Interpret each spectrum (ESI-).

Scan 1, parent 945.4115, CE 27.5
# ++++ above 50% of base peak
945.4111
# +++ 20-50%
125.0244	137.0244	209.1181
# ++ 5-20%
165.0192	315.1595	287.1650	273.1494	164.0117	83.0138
Fragments with one fitting formula: 125.0244 C6H5O3-, 83.0138 C4H3O2-.

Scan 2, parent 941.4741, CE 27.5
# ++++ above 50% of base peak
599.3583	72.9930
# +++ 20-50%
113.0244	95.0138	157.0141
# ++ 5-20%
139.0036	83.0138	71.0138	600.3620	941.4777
Tentative composition C47H73O19-.
Annotated peaks: 71.0138 C3H3O2- | 72.9930 C2HO3- | 83.0138 C4H3O2- | 95.0138 C5H3O2- | 113.0244 C5H5O3- | 157.0141 C6H5O5- | 599.3583 C35H51O8- | 941.4777 precursor

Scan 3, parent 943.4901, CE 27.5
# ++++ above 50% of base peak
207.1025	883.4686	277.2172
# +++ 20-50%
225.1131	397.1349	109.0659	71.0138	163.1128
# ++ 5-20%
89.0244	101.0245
Tentative composition C47H75O19-.
Annotated peaks: 71.0138 C3H3O2- | 89.0244 C3H5O3- | 101.0245 C4H5O3- | 109.0659 C7H9O- | 163.1128 C11H15O- | 207.1025 C12H15O3- | 225.1131 C12H17O4- | 277.2172 C18H29O2- | 397.1349 C15H25O12- | 883.4686 C45H71O17- (loss of C2H4O2)

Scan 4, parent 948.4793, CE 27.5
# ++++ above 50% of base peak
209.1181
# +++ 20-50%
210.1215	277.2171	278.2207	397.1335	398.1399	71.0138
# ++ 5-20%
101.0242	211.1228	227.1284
Fragments with one fitting formula: 101.0242 C4H5O3-, 71.0138 C3H3O2-.

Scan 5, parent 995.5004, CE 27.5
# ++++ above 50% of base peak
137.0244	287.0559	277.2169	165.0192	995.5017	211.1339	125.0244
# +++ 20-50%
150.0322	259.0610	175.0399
Fragments with one fitting formula: 125.0244 C6H5O3-.

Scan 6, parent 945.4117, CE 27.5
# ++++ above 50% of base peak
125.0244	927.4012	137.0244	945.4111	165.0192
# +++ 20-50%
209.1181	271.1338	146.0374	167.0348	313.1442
Neutral losses: H2O to 927.4012. Fragments with one fitting formula: 125.0244 C6H5O3-.

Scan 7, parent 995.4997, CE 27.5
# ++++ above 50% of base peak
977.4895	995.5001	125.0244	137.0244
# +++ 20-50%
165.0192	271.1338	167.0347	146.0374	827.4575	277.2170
Neutral losses: H2O to 977.4895. Fragments with one fitting formula: 125.0244 C6H5O3-.

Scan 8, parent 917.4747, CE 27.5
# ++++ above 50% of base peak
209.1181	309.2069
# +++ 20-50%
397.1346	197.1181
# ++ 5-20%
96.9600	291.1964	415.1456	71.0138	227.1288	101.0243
Tentative composition C45H73O19-.
Annotated peaks: 71.0138 C3H3O2- | 101.0243 C4H5O3- | 197.1181 C11H17O3- | 209.1181 C12H17O3- | 227.1288 C12H19O4- | 291.1964 C18H27O3- | 309.2069 C18H29O4- | 397.1346 C15H25O12- | 415.1456 C15H27O13-

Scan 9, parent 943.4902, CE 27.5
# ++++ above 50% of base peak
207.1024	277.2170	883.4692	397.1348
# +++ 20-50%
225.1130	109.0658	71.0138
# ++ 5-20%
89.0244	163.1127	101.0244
Tentative composition C47H75O19-.
Annotated peaks: 71.0138 C3H3O2- | 89.0244 C3H5O3- | 101.0244 C4H5O3- | 109.0658 C7H9O- | 163.1127 C11H15O- | 207.1024 C12H15O3- | 225.1130 C12H17O4- | 277.2170 C18H29O2- | 397.1348 C15H25O12- | 883.4692 C45H71O17- (loss of C2H4O2)

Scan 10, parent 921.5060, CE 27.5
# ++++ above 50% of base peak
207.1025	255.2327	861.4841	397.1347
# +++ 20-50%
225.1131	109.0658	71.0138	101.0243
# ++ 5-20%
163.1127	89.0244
Tentative composition C45H77O19-.
Annotated peaks: 71.0138 C3H3O2- | 89.0244 C3H5O3- | 101.0243 C4H5O3- | 109.0658 C7H9O- | 163.1127 C11H15O- | 207.1025 C12H15O3- | 225.1131 C12H17O4- | 255.2327 C16H31O2- | 397.1347 C15H25O12- | 861.4841 C43H73O17- (loss of C2H4O2)

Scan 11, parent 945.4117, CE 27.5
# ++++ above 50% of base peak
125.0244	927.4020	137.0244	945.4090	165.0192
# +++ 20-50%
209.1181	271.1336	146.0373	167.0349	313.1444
Neutral losses: H2O to 927.4020. Fragments with one fitting formula: 125.0244 C6H5O3-.

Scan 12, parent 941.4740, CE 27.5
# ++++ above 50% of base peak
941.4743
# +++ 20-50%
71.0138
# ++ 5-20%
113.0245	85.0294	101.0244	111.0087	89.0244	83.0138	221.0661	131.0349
[M-H]- of C47H74O19; a weak lead is CC1OC(OC2C(OC3C(OC4CCC5(C)C(CCC6(C)C5CC=C5C7CC(C)(C(=O)O)CC(O)C7(C)CCC56C)C4(C)CO)OC(C(=O)O)C(O)C3O)OCC(O)C2O)C(O)C(O)C1O or something close to it.
Structure candidates for C47H74O19 [M-H]-, most likely first: CC1OC(OC2C(OC3C(OC4CCC5(C)C(CCC6(C)C5CC=C5C7CC(C)(C(=O)O)CC(O)C7(C)CCC56C)C4(C)CO)OC(C(=O)O)C(O)C3O)OCC(O)C2O)C(O)C(O)C1O: 20% | none of these: 80%
Annotated peaks: 71.0138 C3H3O2- | 83.0138 C4H3O2- | 85.0294 C4H5O2- | 89.0244 C3H5O3- | 101.0244 C4H5O3- | 111.0087 C5H3O3- | 113.0245 C5H5O3- | 131.0349 C5H7O4- | 941.4743 precursor

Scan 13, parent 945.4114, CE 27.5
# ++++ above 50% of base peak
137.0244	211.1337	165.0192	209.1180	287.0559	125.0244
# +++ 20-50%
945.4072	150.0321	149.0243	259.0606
Fragments with one fitting formula: 125.0244 C6H5O3-.

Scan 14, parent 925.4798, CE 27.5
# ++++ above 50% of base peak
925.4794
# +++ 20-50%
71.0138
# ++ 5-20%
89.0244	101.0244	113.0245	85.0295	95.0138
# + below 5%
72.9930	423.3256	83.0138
[M-H]- of C47H74O18; a weak lead is CC1(C)CCC2(C(=O)O)CCC3(C)C(=CCC4C5(C)CCC(OC6OC(C(=O)O)C(O)C(OC7OCC(O)C(O)C7O)C6OC6OC(CO)C(O)C(O)C6O)C(C)(C)C5CCC43C)C2C1 or something close to it.
Annotated peaks: 71.0138 C3H3O2- | 72.9930 C2HO3- | 83.0138 C4H3O2- | 85.0295 C4H5O2- | 89.0244 C3H5O3- | 95.0138 C5H3O2- | 101.0244 C4H5O3- | 113.0245 C5H5O3- | 925.4794 precursor

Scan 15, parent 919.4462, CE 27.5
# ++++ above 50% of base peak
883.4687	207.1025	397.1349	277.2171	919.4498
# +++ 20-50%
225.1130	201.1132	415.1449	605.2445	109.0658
Neutral losses: HCl to 883.4687. Fragments with one fitting formula: 109.0658 C7H9O-.

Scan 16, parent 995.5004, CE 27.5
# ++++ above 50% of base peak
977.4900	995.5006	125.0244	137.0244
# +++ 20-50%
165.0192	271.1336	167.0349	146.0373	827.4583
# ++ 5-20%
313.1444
Neutral losses: H2O to 977.4900. Fragments with one fitting formula: 125.0244 C6H5O3-.

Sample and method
Source given for the study: Camellia sinensis
MS platform: Q Exactive
Dataset: Reference metabolome of Camellia sinensis, several tissues, redundant spectra removed
